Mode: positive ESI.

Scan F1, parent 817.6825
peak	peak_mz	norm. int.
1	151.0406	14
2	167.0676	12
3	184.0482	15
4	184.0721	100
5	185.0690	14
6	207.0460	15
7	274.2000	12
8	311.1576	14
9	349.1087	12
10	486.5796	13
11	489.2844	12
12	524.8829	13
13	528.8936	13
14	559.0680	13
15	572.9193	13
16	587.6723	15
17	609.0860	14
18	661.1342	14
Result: Best ion formula, uncertain: C46H94N2O7P+. A better scan would help confirm this. RT 5.9 min.

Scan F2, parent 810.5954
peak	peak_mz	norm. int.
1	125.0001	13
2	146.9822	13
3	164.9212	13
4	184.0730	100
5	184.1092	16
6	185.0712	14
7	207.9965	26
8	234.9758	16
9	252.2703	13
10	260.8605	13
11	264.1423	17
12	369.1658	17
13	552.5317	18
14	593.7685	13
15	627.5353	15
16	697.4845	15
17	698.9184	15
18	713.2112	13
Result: Best ion formula, uncertain: C44H86NNaO8P+. This ion alone may not settle the call. RT 6.7 min.
Peaks: m/z 146.9822 C2H5NaO4P+

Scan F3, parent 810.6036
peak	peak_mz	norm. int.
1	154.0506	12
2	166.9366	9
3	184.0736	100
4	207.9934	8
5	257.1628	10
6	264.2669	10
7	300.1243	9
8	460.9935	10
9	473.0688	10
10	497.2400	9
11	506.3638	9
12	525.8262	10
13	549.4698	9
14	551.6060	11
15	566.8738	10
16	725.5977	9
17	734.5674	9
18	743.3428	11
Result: A weak lead: PC 38:4, C46H84NO8P, [M+H]+. A better scan would help confirm this. RT 6.7 min.
Peaks: m/z 734.5674 C40H81NO8P+ | m/z 506.3638 C26H53NO6P+ | m/z 300.1243 C17H18NO4+ | m/z 154.0506 C7H8NO3+

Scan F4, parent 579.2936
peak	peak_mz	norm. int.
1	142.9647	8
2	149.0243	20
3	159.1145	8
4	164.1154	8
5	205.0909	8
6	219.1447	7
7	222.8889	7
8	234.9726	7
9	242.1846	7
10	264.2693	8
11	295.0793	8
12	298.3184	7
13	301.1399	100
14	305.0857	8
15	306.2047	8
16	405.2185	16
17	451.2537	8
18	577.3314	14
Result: Best ion formula, uncertain: C32H44NaO8+. A better scan would help confirm this. RT 7.5 min.

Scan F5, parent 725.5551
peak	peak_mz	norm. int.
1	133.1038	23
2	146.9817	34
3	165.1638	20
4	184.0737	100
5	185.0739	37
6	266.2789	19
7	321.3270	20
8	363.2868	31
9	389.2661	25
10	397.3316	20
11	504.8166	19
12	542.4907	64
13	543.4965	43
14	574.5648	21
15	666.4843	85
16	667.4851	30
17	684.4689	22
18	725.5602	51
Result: Best ion formula, uncertain: C39H79N2NaO6P+. RT 8.4 min.

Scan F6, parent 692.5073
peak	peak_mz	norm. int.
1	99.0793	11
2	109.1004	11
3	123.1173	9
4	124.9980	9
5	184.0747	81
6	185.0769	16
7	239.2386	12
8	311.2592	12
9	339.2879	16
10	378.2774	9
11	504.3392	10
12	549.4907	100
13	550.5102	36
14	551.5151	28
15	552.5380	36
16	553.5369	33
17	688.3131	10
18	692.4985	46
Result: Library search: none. No formula scored well. By mass alone: 123.1173 C9H15+. RT 8.9 min.

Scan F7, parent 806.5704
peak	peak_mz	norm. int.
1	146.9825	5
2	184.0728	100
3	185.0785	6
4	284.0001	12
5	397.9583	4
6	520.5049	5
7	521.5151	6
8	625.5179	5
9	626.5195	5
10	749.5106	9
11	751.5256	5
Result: Likely the lipid PC 38:6 (C46H80NO8P, [M+H]+). RT 8.9 min.
Peaks: m/z 751.5256 C43H76O8P+ | m/z 749.5106 C43H74O8P+

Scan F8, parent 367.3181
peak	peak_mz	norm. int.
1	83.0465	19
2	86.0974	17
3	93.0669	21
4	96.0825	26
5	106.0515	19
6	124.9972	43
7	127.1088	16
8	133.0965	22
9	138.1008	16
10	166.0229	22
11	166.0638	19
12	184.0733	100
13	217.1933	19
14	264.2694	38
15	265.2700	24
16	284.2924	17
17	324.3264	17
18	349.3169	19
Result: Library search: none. No formula scored well. By mass alone: 133.0965 C5H13N2O2+. RT 9.1 min.

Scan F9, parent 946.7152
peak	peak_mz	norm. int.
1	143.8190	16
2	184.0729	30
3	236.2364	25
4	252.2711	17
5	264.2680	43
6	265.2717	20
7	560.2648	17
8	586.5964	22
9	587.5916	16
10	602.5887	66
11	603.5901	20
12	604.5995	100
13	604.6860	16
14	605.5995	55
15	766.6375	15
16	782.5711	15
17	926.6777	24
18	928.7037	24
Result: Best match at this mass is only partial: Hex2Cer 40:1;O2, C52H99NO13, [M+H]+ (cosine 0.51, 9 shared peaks). No formula scored well. Losses from the precursor: H2O to 928.7037. RT 9.7 min.

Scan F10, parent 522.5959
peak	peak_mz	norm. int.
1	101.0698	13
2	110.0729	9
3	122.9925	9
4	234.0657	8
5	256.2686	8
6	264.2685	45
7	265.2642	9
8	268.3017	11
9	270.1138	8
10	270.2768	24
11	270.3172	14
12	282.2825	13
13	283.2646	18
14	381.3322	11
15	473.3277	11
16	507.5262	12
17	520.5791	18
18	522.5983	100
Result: Best ion formula, uncertain: C36H76N+. A better scan would help confirm this. RT 9.9 min.

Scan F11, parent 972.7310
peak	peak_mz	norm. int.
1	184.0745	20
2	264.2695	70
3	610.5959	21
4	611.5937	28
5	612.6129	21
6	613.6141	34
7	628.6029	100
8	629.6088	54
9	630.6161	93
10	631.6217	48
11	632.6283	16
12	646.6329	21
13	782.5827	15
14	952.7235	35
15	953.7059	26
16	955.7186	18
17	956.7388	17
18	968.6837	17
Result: Best ion formula, uncertain: C54H100NO13+. What was isolated is the M+2 isotope of that ion. RT 9.9 min.

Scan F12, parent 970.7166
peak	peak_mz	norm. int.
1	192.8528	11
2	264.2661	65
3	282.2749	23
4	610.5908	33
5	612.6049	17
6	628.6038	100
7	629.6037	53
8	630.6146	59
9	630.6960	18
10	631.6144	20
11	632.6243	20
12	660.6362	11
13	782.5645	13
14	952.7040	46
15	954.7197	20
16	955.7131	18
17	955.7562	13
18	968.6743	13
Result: Likely the lipid Hex2Cer 42:3;O2 (C54H99NO13, [M+H]+). RT 10.0 min.

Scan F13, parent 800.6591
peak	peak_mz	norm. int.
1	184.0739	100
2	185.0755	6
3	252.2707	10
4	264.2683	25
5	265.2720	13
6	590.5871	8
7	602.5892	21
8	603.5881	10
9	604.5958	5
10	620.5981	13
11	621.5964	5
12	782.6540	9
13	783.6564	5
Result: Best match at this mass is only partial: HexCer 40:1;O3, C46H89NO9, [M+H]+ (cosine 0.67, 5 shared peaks). No formula scored well. Losses from the precursor: C6H12O6 to 620.5981. RT 10.1 min.

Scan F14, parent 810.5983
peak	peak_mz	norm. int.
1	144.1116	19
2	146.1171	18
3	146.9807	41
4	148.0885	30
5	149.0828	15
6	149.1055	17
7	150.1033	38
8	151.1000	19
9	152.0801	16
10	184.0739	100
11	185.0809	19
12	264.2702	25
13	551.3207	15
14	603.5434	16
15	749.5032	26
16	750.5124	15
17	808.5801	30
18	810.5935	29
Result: Best ion formula, uncertain: C46H85NO8P+. Likely class: Glycerophospholipids. RT 11.6 min.
Peaks: m/z 810.5935 C46H85NO8P+ precursor | m/z 185.0809 C9H13O4+ | m/z 151.1000 C9H13NO+• | m/z 150.1033 C10H14O+• | m/z 149.0828 C9H11NO+• | m/z 146.1171 C7H16NO2+

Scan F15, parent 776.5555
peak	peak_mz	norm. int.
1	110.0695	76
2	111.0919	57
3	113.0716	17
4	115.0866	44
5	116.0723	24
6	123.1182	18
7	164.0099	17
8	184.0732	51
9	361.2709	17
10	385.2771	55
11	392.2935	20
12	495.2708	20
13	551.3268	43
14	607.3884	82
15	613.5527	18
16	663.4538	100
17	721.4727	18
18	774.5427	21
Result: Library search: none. No formula scored well. By mass alone: 115.0866 C5H11N2O+, 113.0716 C5H9N2O+, 111.0919 C6H11N2+. RT 11.9 min.

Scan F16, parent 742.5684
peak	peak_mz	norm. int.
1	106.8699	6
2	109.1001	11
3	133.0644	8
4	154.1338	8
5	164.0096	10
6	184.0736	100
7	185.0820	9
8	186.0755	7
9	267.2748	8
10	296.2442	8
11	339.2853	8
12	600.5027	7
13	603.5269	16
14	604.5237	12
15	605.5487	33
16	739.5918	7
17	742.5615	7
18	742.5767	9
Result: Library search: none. No formula scored well. By mass alone: 154.1338 C8H16N3+. RT 12.7 min.

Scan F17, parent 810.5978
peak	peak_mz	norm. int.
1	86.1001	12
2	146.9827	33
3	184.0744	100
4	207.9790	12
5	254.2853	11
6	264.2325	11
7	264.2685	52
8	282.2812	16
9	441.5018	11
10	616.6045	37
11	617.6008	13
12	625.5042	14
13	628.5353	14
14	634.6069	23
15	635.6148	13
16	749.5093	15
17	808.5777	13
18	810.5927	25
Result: Best ion formula, uncertain: C46H85NO8P+. RT 12.9 min.
Peaks: m/z 810.5927 C46H85NO8P+ precursor | m/z 635.6148 C45H79O+ | m/z 616.6045 C41H78NO2+ | m/z 264.2325 C17H30NO+ | m/z 254.2853 C17H36N+

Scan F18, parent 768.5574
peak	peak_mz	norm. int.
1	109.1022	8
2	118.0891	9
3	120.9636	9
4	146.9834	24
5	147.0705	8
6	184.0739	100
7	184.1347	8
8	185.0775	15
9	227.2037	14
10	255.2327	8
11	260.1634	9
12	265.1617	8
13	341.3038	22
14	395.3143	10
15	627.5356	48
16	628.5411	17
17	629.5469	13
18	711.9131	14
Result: Best ion formula, uncertain: C43H79NO8P+. Likely class: Glycerophospholipids. RT 13.0 min.
Peaks: m/z 627.5356 C41H71O4+ | m/z 395.3143 C24H43O4+ | m/z 341.3038 C21H41O3+ | m/z 255.2327 C16H31O2+ | m/z 109.1022 C8H13+

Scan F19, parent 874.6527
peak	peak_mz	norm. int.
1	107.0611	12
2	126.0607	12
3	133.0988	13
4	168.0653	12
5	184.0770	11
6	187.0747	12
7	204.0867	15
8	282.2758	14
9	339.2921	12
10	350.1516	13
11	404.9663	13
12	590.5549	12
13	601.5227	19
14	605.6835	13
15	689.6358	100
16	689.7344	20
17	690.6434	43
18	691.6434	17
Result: Likely the lipid PS 42:1 (C48H92NO10P, [M+H]+). RT 13.4 min.
Peaks: m/z 690.6434 C44H84NO4+ | m/z 601.5227 C39H69O4+ | m/z 350.1516 C18H25NO4P+ | m/z 339.2921 C24H37N+• | m/z 204.0867 C8H14NO5+ | m/z 187.0747 C12H11O2+ | m/z 168.0653 C8H10NO3+

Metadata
Organism: Homo sapiens sputum microbiota with fermented food microbes
Acquired on: maXis
Study design: Co-cultures of cystic fibrosis sputum samples with fermented food samples were grown in the WinCF system. Designs include fermented foods alone, sputum alone, sputum with food, and fermented foods at varying pH.
Sample: treatment: co-culture with fermented food FF12; material: cystic fibrosis sputum
Dataset: CF Sputum vs. Food
Keywords: sputum
MassIVE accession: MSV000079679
